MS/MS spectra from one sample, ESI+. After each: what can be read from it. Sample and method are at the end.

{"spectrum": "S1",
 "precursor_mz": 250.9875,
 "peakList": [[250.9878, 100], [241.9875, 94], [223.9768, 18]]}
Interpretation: Reads as inorganic or metal-containing ion. This scan alone may not settle the call. (p = 0.78). Retention time: 88.0 min.

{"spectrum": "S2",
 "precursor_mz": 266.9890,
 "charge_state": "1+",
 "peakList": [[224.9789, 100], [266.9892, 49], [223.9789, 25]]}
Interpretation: Reads as inorganic or metal-containing ion. (p = 0.80). Retention time: 87.7 min.

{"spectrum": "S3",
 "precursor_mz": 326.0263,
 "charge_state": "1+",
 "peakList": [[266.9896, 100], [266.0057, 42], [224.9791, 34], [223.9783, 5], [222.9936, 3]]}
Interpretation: Losses from the precursor: C2H4O2 to 266.0057. Candidate ion formulas, none certain: C12H12N3O4S2+ (92% of fragment height). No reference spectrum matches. Retention time: 88.5 min.

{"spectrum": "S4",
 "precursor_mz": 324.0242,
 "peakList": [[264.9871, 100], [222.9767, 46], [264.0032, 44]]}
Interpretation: Losses from the precursor: C2H4O2 to 264.0032. Candidate ion formulas, none certain: C8H16KNO8P+ (93% of fragment height). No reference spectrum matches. Retention time: 89.9 min.

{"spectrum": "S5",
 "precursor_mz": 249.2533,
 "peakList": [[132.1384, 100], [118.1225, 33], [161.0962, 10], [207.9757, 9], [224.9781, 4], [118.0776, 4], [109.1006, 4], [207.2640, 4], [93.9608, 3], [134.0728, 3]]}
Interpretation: Fragments with one fitting formula: 132.1384 C7H18NO+, 118.1225 C6H16NO+. No formula scored well. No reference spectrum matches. Retention time: 87.9 min.

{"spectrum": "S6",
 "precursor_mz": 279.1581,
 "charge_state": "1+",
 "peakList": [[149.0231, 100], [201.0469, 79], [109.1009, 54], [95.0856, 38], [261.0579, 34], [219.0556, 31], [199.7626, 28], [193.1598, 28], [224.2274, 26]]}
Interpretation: C16H23O4+; most likely C16H22O4 as [M+H]+. No structure assigned. Retention time: 87.9 min.

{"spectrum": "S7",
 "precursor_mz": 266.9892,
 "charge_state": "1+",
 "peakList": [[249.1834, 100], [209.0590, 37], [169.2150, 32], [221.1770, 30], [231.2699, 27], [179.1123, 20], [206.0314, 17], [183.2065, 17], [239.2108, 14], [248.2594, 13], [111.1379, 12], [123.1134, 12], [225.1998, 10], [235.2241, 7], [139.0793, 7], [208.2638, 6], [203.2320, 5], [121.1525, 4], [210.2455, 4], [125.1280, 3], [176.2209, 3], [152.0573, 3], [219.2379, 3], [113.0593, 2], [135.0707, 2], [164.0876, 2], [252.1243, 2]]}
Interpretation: Reads as inorganic or metal-containing ion. This scan alone may not settle the call. (p = 0.78). Retention time: 88.7 min.

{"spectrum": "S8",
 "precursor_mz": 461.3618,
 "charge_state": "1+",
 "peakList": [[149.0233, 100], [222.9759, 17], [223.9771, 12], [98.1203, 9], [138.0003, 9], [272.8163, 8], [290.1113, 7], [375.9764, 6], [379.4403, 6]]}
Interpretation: C29H49O4+; most likely C29H48O4 as [M+H]+. No structure assigned. Class: Benzene and substituted derivatives. (p = 0.84). Retention time: 89.7 min.
Structure candidates for C29H48O4 [M+H]+, most likely first: 0.15 1-O-decyl 2-O-undecyl benzene-1,2-dicarboxylate, CCCCCCCCCCCOC(=O)c1ccccc1C(=O)OCCCCCCCCCC; 0.05 2-henicosoxycarbonylbenzoic acid, CCCCCCCCCCCCCCCCCCCCCOC(=O)c1ccccc1C(=O)O; 0.04 1-O-octyl 2-O-tridecyl benzene-1,2-dicarboxylate, CCCCCCCCCCCCCOC(=O)c1ccccc1C(=O)OCCCCCCCC; 0.76 none of these
Annotated peaks: 149.0233 C8H5O3+

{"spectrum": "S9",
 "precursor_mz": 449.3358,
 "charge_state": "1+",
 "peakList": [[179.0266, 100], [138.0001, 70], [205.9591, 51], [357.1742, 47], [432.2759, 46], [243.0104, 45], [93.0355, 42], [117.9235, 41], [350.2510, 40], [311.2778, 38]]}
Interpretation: Tentative composition C26H45N2O4+. This scan alone may not settle the call. Retention time: 88.9 min.

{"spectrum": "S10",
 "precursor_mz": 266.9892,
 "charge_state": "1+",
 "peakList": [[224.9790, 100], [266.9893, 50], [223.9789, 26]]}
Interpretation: Reads as inorganic or metal-containing ion. (p = 0.80). Retention time: 89.8 min.

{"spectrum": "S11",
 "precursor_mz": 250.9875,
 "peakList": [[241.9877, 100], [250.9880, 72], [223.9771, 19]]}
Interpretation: Reads as inorganic or metal-containing ion. (p = 0.80). Retention time: 89.1 min.

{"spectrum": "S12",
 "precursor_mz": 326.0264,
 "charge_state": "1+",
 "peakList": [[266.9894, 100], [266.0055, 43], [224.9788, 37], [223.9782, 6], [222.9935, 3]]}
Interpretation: Losses from the precursor: C2H4O2 to 266.0055. Candidate ion formulas, none certain: C14H7F3NO5+ (90% of fragment height); C12H12N3O4S2+ (96% of fragment height). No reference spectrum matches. Retention time: 87.4 min.

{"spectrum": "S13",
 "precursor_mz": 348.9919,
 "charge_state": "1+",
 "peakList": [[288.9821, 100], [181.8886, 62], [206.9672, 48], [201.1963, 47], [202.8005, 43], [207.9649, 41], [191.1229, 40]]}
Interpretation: Reads as inorganic or metal-containing ion. (p = 0.65). Retention time: 88.0 min.

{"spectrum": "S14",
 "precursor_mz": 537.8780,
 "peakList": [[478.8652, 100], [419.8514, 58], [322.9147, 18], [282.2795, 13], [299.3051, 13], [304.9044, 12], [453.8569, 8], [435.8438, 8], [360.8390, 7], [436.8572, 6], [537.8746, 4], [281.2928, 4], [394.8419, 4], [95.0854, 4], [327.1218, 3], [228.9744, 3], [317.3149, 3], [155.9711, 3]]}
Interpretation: Reads as inorganic or metal-containing ion. (p = 0.80). Retention time: 89.3 min.

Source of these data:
Sample origin: Papio anubis
MS platform: LTQ Orbitrap Velos (Thermo Scientific)
Study design: Study of how moderate maternal nutrient restriction causing intrauterine growth restriction affects fetal baboon cardiac tissue. Lipidomics of fetal heart tissue was done, with fetuses from control-fed or 70% diet-restricted mothers.
Sample: material: fetal cardiac tissue
Dataset: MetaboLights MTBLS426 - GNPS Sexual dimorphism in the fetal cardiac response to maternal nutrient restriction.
